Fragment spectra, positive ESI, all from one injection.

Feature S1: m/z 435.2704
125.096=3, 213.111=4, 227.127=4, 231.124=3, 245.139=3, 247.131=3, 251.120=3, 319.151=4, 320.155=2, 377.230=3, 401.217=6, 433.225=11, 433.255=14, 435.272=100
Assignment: Ion formula probably C23H40NaO6+. This scan alone may not settle the call. It comes off at 3.9 min.

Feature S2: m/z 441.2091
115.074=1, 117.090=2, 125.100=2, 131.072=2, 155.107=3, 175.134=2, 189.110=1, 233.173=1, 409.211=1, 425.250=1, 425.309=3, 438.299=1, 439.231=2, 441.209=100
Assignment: Composition C20H34NaO9+; not identified further. This ion alone may not settle the call. It comes off at 4.0 min.

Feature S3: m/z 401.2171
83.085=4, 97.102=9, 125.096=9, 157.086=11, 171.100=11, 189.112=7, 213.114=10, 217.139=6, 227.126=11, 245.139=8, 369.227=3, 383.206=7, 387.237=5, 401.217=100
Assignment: Ion formula probably C20H33O8+. It comes off at 4.0 min.

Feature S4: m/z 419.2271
83.085=7 = C6H11+, 97.101=5 = C7H13+, 111.081=10, 125.096=12 = C8H13O+, 157.084=13, 171.101=10 = C9H15O3+, 213.111=43 = C11H17O4+, 227.127=58 = C12H19O4+, 231.122=29 = C11H19O5+, 245.137=33, 383.208=27, 401.215=100 = C20H33O8+ loss of H2O, 402.219=15, 417.247=11
Assignment: Ion formula probably C20H35O9+. It comes off at 4.0 min.

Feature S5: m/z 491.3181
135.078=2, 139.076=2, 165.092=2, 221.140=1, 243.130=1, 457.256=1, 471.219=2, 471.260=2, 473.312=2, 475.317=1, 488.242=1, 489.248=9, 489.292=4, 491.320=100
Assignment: No formula scored well. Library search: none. It comes off at 4.0 min.

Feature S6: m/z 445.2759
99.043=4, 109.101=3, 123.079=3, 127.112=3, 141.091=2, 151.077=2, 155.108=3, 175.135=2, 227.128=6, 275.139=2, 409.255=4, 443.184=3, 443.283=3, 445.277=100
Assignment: Neutral losses: 2 H2O to 409.255. By mass alone: 141.091 C8H13O2+. No formula scored well. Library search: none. It comes off at 4.0 min.

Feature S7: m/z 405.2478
97.101=18 = C7H13+, 125.095=33 = C8H13O+, 135.082=4, 171.102=29 = C9H15O3+, 189.113=16 = C9H17O4+, 217.143=72 = C11H21O4+, 227.129=27, 228.131=5, 245.138=78 = C12H21O5+, 246.140=8, 369.227=35 = C20H33O6+ loss of 2 H2O, 387.237=100 = C20H35O7+ loss of H2O, 388.243=20, 403.236=6
Assignment: Ion formula probably C20H37O8+. It comes off at 4.0 min.

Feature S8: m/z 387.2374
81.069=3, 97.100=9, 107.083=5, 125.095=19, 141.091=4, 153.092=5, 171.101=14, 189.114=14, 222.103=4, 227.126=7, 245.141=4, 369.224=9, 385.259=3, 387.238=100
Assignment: Ion formula probably C20H35O7+. It comes off at 4.0 min.

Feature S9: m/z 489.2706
123.078=41 = C6H9N3+•, 125.095=43 = C8H13O+, 133.101=36 = C10H13+, 135.080=37 = C9H11O+, 183.104=35 = C13H13N+•, 227.127=100 = C12H19O4+, 265.142=52 = C15H21O4+, 284.158=38, 301.162=58 = C13H23N3O5+•, 451.270=41, 469.245=47, 471.259=83 = C25H35N4O5+ loss of H2O, 473.238=34 = C24H33N4O6+ loss of CH4, 487.253=41
Assignment: Ion formula probably C25H37N4O6+. Confidence 0.65. It comes off at 4.1 min.

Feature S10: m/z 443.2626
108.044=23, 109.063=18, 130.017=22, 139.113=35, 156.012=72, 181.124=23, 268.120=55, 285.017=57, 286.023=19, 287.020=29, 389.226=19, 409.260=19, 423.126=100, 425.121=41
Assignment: By mass alone: 108.044 C6H6NO+. No formula scored well. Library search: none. It comes off at 4.1 min.

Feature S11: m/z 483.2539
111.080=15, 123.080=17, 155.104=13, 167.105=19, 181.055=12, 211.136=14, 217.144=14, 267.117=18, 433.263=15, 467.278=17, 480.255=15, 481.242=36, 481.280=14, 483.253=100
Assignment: By mass alone: 123.080 C8H11O+, 111.080 C7H11O+. No formula scored well. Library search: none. It comes off at 4.1 min.

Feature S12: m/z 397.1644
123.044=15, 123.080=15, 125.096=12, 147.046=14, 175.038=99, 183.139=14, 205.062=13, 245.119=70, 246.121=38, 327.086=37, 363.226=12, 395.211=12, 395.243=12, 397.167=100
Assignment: By mass alone: 125.096 C8H13O+, 123.080 C8H11O+, 123.044 C7H7O2+. No formula scored well. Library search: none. It comes off at 4.1 min.

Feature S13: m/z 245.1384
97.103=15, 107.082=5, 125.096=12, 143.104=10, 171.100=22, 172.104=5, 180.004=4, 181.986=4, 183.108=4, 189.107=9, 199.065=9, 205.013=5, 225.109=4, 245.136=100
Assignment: By mass alone: 125.096 C8H13O+. No formula scored well. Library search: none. It comes off at 4.1 min.

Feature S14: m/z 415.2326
83.086=3, 97.101=7 = C7H13+, 119.085=2 = C9H11+, 125.096=17 = C8H13O+, 153.090=2 = C9H13O2+, 155.104=4, 171.102=14 = C9H15O3+, 189.113=8, 227.127=7 = C12H19O4+, 379.249=2, 397.218=4, 398.222=2, 413.238=3, 415.233=100 = C21H35O8+ (precursor)
Assignment: Ion formula probably C21H35O8+. May be an in-source fragment. Confidence 0.86. It comes off at 4.2 min.

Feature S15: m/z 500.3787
115.074=7, 117.090=59 = C6H13O2+, 118.093=8, 175.133=56 = C9H19O3+, 176.139=12, 227.114=7, 233.175=19 = C12H25O4+, 251.184=11 = C12H27O5+, 291.216=15, 309.226=11 = C15H33O6+, 483.350=100 = C24H51O9+ loss of NH3, 484.355=35, 485.351=12, 500.379=39 = C24H54NO9+ (precursor)
Assignment: Likely PPG (8), CC(O)COC(C)COC(C)COC(C)COC(C)COC(C)COC(C)COC(C)CO or a close isomer (C24H50O9, [M+NH4]+). Class: Organooxygen compounds. Confidence 0.88. It comes off at 4.2 min.
Ranked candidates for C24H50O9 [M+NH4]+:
PPG (8), CC(O)COC(C)COC(C)COC(C)COC(C)COC(C)COC(C)COC(C)CO 0.44
CC(O)COC(C)COC(C)COC(C)COCC(C)OCC(C)OCC(C)OCC(C)O 0.08
OCCCOCCCOCCCOCCCOCCCOCCCOCCCOCCCO 0.04
not listed 0.44

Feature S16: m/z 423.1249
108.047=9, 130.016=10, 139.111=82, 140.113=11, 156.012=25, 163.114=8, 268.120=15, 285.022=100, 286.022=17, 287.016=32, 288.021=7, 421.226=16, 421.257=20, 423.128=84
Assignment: By mass alone: 139.111 C9H15O+. No formula scored well. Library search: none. It comes off at 4.2 min.

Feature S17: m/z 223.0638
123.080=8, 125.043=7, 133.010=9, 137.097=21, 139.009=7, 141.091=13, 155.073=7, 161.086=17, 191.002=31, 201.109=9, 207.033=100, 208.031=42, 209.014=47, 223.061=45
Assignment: Reads as siloxane background ion. This scan alone may not settle the call. Confidence 0.93. It comes off at 4.2 min.

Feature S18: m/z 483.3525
101.096=4 = C6H13O+, 115.076=4, 117.091=100 = C6H13O2+, 118.094=5, 133.098=4, 175.133=54 = C9H19O3+, 176.136=5, 183.104=4, 233.176=30, 269.131=4, 291.220=11, 309.225=8 = C15H33O6+, 481.238=16, 483.350=14 = C24H51O9+ (precursor)
Assignment: [M+H]+ of C24H50O9, probably PPG (8), CC(O)COC(C)COC(C)COC(C)COC(C)COC(C)COC(C)COC(C)CO. Class: Organooxygen compounds. This scan alone may not settle the call. Confidence 0.77. It comes off at 4.2 min.
Ranked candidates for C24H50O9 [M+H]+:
PPG (8), CC(O)COC(C)COC(C)COC(C)COC(C)COC(C)COC(C)COC(C)CO 0.77
CC(O)COC(C)COC(C)COC(C)COCC(C)OCC(C)OCC(C)OCC(C)O 0.05
not listed 0.18

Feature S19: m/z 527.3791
99.080=11 = C6H11O+, 103.077=17, 117.090=100 = C6H13O2+, 118.097=11, 151.112=12 = C10H15O+, 161.118=29 = C8H17O3+, 175.132=53 = C9H19O3+, 233.174=36 = C12H25O4+, 267.156=13, 475.309=12, 507.315=12, 525.268=29, 525.314=24, 527.383=29 = C26H55O10+ (precursor)
Assignment: Ion formula probably C26H55O10+. Confidence 0.61. It comes off at 4.3 min.
Ranked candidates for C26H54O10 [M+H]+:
CCOCC(O)COC(C)COC(C)COC(C)COC(C)COC(C)COC(C)COC(C)CO 0.21
COCCOCCCOCCCOCCCOCCCOCCCOCCCOCCCOCCO 0.04
not listed 0.75

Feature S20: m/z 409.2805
101.059=100 = C5H9O2+, 102.062=6, 125.094=7, 135.082=7, 159.099=13, 209.153=7 = C13H21O2+, 221.109=8, 347.217=6, 375.247=10, 391.208=7, 393.228=8, 393.265=8, 407.207=18, 407.244=49
Assignment: Ion formula probably C21H37N4O4+. The call may need more than this one scan. Confidence 0.59. It comes off at 4.3 min.

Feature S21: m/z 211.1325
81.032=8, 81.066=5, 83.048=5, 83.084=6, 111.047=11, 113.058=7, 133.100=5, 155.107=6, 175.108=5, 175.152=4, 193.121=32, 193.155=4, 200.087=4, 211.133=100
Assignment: Ion formula probably C12H19O3+. It comes off at 4.3 min.

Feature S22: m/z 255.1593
137.097=6, 149.135=9, 151.111=6 = C10H15O+, 151.150=6, 191.146=16, 193.159=14 = C13H21O+ loss of CH2O3, 194.161=7, 195.138=100 = C12H19O2+ loss of C2H4O2, 196.137=8, 209.155=7, 236.211=8, 237.152=7, 237.186=12, 255.158=31 = C14H23O4+ (precursor)
Assignment: Ion C14H23O4+, likely [M+H]+ of C14H22O4; structure open. Confidence 0.79. It comes off at 4.3 min.

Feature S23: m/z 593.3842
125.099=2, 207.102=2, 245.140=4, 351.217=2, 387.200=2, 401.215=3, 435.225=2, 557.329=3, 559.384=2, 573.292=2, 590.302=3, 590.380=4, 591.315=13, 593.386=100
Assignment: No formula scored well. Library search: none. It comes off at 4.3 min.

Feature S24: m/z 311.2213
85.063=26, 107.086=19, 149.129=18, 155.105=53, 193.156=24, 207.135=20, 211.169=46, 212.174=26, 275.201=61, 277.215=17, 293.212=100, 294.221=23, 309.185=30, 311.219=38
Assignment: Ion C18H31O4+, likely [M+H]+ of C18H30O4; structure open. It comes off at 4.3 min.

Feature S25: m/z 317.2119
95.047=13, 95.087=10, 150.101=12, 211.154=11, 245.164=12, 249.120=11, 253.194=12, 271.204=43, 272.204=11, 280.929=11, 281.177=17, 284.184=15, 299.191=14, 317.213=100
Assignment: No formula scored well. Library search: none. It comes off at 4.3 min.

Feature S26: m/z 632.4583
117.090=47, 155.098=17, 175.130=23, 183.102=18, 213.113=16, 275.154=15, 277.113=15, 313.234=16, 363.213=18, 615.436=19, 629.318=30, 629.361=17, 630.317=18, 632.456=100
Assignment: No formula scored well. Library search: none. It comes off at 4.3 min.

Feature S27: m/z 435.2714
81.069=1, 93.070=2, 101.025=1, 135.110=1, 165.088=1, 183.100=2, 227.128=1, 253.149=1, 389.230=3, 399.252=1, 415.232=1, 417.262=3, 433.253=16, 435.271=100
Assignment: Ion formula probably C23H40NaO6+. It comes off at 4.4 min.

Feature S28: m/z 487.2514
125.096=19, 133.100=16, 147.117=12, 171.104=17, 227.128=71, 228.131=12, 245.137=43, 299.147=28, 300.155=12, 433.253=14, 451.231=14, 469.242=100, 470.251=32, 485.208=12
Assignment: By mass alone: 125.096 C8H13O+. No formula scored well. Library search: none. It comes off at 4.4 min.

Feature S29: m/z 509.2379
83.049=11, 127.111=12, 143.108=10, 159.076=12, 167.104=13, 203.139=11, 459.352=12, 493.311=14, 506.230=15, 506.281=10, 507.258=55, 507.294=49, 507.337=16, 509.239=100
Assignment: By mass alone: 159.076 C6H11N2O3+, 83.049 C5H7O+. No formula scored well. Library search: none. It comes off at 4.4 min.
